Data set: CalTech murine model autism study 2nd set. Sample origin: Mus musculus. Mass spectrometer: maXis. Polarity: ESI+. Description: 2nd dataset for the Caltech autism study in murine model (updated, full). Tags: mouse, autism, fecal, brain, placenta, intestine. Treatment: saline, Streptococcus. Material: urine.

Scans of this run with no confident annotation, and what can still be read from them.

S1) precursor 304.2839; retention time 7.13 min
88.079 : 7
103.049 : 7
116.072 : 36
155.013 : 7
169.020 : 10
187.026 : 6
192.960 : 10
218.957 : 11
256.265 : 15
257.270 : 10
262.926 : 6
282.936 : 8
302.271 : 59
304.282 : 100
Formula candidates: C17H38NO3+ (41% of fragment height). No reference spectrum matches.

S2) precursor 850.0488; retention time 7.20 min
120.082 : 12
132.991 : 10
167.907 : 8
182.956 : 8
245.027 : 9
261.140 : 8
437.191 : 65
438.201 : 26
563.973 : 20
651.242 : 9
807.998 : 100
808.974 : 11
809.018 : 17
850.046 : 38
Precursor loses C3H6 to 807.998. No formula scored well. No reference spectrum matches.

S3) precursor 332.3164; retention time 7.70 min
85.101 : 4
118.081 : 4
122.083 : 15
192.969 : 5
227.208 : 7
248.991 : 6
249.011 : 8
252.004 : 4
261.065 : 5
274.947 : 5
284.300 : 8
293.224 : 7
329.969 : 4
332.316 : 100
Best ion formula, uncertain: C19H42NO3+.

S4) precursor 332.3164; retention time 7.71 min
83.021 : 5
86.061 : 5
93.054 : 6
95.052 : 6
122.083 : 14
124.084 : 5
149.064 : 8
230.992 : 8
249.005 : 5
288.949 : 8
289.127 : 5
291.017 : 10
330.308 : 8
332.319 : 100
Best ion formula, uncertain: C19H42NO3+. This scan alone may not settle the call.

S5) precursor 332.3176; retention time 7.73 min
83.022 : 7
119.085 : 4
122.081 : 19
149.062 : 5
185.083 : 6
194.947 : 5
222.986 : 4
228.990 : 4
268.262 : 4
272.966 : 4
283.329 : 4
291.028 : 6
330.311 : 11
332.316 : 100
Best ion formula, uncertain: C19H42NO3+. This scan alone may not settle the call.

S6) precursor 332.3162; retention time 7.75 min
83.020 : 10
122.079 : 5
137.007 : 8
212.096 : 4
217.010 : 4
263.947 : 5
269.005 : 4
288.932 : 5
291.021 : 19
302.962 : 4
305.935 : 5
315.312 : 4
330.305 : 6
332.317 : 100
Best ion formula, uncertain: C19H42NO3+. This scan alone may not settle the call.

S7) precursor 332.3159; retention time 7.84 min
83.024 : 1
118.083 : 1
122.081 : 3 [C4H12NO3+]
224.911 : 1
231.006 : 1
273.024 : 1
284.295 : 18 [C18H38NO+ loss of CH4O2]
287.960 : 1
288.937 : 1
291.024 : 2
293.117 : 1
314.307 : 2 [C19H40NO2+ loss of H2O]
324.724 : 2
332.315 : 100 [C19H42NO3+ precursor]
Best ion formula, uncertain: C19H42NO3+. Confidence 0.84.

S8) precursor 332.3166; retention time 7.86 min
83.014 : 1
97.012 : 1
105.069 : 1 [C8H9+]
118.990 : 2
122.080 : 2
153.033 : 1
239.022 : 1
270.280 : 1 [C17H36NO+ loss of C2H6O2]
277.072 : 1
284.294 : 18 [C18H38NO+ loss of CH4O2]
285.288 : 3
286.304 : 2
291.022 : 3
332.316 : 100 [C19H42NO3+ precursor]
Best ion formula, uncertain: C19H42NO3+. Confidence 0.60.

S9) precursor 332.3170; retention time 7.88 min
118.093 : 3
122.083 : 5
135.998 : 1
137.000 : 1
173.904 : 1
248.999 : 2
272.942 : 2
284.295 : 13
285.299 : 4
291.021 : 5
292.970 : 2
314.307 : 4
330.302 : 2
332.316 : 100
Best ion formula, uncertain: C19H42NO3+.

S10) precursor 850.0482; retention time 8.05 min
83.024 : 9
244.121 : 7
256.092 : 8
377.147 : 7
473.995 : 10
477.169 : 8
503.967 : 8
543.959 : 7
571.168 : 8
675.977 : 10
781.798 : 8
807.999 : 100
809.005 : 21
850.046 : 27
Precursor loses C3H6 to 807.999. No formula scored well. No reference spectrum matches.

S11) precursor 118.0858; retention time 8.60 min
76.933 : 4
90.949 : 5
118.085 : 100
Best ion formula, uncertain: C5H12NO2+. This scan alone may not settle the call.

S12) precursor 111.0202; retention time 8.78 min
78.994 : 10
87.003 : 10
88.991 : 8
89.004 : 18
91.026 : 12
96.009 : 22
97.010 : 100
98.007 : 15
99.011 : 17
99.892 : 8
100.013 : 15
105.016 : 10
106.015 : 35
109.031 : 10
Precursor loses CH4O to 78.994. No formula scored well. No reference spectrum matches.

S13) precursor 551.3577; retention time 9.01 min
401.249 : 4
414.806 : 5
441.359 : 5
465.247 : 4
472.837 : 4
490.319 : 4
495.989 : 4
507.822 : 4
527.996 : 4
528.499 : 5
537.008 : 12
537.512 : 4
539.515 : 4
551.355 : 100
Best ion formula, uncertain: C29H52NaO8+. Another ion of the same compound would help confirm this.

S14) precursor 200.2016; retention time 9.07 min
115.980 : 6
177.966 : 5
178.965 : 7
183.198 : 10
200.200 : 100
Ion C12H26NO+, likely [M+H]+ of C12H25NO; structure open.

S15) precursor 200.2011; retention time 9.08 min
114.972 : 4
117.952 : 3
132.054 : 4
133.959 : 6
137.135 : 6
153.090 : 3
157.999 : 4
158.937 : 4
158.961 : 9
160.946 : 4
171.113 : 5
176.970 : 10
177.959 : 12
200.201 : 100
Best ion formula, uncertain: C12H26NO+.

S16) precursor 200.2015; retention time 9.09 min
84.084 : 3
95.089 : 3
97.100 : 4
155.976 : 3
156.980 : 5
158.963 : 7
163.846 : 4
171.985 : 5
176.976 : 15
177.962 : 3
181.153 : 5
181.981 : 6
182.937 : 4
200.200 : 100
Best ion formula, uncertain: C12H26NO+. This scan alone may not settle the call.

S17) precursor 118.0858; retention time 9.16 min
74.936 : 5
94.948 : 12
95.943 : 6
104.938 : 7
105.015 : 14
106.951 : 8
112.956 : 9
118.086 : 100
The ion is C5H12NO2+. This scan alone may not settle the call.

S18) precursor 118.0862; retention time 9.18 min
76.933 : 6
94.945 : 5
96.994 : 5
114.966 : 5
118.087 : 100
The ion is C5H12NO2+.

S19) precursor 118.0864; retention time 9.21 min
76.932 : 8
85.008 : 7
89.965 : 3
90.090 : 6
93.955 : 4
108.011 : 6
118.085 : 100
Best ion formula, uncertain: C5H12NO2+.

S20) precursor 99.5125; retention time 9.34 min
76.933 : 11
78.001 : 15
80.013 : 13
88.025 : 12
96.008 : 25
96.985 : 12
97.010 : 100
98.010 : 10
No formula scored well. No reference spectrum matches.

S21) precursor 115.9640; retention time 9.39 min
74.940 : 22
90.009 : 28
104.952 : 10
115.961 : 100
Likely inorganic or metal-containing ion. This scan alone may not settle the call. Confidence 0.71.

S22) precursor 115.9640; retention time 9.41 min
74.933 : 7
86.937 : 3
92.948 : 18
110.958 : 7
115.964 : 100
Likely inorganic or metal-containing ion. This scan alone may not settle the call. Confidence 0.68.

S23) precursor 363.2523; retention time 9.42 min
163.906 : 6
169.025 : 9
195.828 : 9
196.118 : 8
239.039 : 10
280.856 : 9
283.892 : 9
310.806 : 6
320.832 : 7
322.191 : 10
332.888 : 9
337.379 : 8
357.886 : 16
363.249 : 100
Best ion formula, uncertain: C20H36NaO4+. Another ion of the same compound would help confirm this.

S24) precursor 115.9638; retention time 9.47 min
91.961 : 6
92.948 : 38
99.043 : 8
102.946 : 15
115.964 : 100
Likely inorganic or metal-containing ion. This scan alone may not settle the call. Confidence 0.78.

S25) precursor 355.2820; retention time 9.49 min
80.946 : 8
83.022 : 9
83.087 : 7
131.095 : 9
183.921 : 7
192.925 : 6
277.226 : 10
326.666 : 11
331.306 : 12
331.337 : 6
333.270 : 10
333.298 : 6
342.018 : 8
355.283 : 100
Best ion formula, uncertain: C21H39O4+. This scan alone may not settle the call.

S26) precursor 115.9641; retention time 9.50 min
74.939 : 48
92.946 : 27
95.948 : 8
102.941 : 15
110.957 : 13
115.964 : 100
Likely inorganic or metal-containing ion. Confidence 0.80.

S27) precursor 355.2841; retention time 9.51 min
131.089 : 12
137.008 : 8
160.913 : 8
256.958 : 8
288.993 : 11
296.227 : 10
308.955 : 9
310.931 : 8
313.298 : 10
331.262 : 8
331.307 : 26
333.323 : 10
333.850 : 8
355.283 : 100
The ion is C21H39O4+. This scan alone may not settle the call.

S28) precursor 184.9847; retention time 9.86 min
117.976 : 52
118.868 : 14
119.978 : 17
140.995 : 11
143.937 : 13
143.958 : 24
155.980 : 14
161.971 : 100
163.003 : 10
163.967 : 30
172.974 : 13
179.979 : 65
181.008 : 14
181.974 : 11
Likely inorganic or metal-containing ion. Confidence 0.80.

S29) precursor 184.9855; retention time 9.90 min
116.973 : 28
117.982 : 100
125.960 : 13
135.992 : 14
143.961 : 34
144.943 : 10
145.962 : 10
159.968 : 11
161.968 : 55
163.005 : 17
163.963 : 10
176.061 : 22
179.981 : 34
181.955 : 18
Likely inorganic or metal-containing ion. Confidence 0.80.
